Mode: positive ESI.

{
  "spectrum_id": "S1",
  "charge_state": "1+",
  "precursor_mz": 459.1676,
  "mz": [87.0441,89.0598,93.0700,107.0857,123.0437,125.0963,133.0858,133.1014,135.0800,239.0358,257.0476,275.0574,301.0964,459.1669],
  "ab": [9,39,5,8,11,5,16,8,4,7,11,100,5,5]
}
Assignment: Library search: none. Ranked ion formulas (unconfirmed): C21H31O9S+ 0.22. Low-mass fragments fit 133.1014 C10H13+, 133.0858 C6H13O3+, 125.0963 C8H13O+, 107.0857 C8H11+, 89.0598 C4H9O2+, 87.0441 C4H7O2+. Possible markers: 133.0858 (polyethylene glycol unit), 89.0598 (polyethylene glycol unit). It comes off at 3.7 min.

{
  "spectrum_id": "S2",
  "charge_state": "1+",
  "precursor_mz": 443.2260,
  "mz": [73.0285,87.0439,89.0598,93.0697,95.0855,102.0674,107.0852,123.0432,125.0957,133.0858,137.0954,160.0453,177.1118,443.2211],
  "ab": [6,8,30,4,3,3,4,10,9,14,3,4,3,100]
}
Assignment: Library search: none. No formula scored well. Low-mass fragments fit 133.0858 C6H13O3+, 107.0852 C8H11+, 95.0855 C7H11+, 93.0697 C7H9+, 89.0598 C4H9O2+, 87.0439 C4H7O2+, 73.0285 C3H5O2+. Possible markers: 133.0858 (polyethylene glycol unit), 89.0598 (polyethylene glycol unit). It comes off at 3.7 min.

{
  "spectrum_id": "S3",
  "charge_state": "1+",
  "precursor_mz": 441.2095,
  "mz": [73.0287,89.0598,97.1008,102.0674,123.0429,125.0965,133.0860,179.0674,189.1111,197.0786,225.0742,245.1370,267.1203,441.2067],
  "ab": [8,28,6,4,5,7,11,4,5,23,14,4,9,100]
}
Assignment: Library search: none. Ranked ion formulas (unconfirmed): C20H34NaO9+ 0.19. Low-mass fragments fit 133.0860 C6H13O3+, 125.0965 C8H13O+, 97.1008 C7H13+, 89.0598 C4H9O2+, 73.0287 C3H5O2+. Possible markers: 133.0860 (polyethylene glycol unit), 89.0598 (polyethylene glycol unit). It comes off at 3.7 min.

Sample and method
Mass spectrometer: Q Exactive
This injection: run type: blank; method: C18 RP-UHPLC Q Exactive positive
Title: Mass Spectrometric Assessment of Swabs Used for Sample Collection
MassIVE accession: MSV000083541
